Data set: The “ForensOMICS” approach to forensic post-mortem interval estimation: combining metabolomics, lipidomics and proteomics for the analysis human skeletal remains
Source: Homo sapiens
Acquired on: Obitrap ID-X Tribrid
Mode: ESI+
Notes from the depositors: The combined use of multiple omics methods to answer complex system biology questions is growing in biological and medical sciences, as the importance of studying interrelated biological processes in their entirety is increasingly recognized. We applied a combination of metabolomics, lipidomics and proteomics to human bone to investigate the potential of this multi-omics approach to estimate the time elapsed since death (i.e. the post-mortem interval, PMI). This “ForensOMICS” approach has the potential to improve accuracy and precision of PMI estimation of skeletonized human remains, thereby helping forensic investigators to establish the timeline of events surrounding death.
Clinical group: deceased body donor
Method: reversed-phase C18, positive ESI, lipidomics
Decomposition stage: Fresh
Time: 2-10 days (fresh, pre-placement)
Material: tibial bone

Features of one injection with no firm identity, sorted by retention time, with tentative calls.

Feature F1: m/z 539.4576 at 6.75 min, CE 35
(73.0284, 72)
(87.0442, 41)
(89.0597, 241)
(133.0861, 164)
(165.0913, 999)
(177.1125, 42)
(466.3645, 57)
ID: Low-mass fragments fit 165.0913 C10H13O2+, 89.0597 C4H9O2+, 73.0284 C3H5O2+. Commonly read as 89.0597 (polyethylene glycol unit), though other structures fit. Formula: undetermined. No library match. The spectrum may be mixed.

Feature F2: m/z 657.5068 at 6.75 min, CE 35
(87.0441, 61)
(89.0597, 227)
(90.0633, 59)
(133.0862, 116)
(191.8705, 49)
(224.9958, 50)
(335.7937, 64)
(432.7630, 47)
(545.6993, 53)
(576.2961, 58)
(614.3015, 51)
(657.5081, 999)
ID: Low-mass fragments fit 89.0597 C4H9O2+, 87.0441 C4H7O2+. Commonly read as 89.0597 (polyethylene glycol unit), though other structures fit. Formula: undetermined. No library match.

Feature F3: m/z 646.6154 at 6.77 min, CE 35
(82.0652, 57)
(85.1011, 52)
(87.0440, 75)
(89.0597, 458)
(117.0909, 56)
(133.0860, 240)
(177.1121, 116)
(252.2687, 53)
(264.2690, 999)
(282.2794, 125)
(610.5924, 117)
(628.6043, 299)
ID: Best ion formula, uncertain: C42H80NO3+. This spectrum alone may not be enough to confirm it. Estimated probability 0.68. The spectrum may be mixed.
Annotated peaks: 628.6043: C42H78NO2+ (H2O lost) | 610.5924: C42H76NO+ (2 H2O lost) | 282.2794: C18H36NO+ | 264.2690: C18H34N+ | 252.2687: C17H34N+ | 117.0909: C6H13O2+ | 87.0440: C4H7O2+ | 85.1011: C6H13+ | 82.0652: C5H8N+
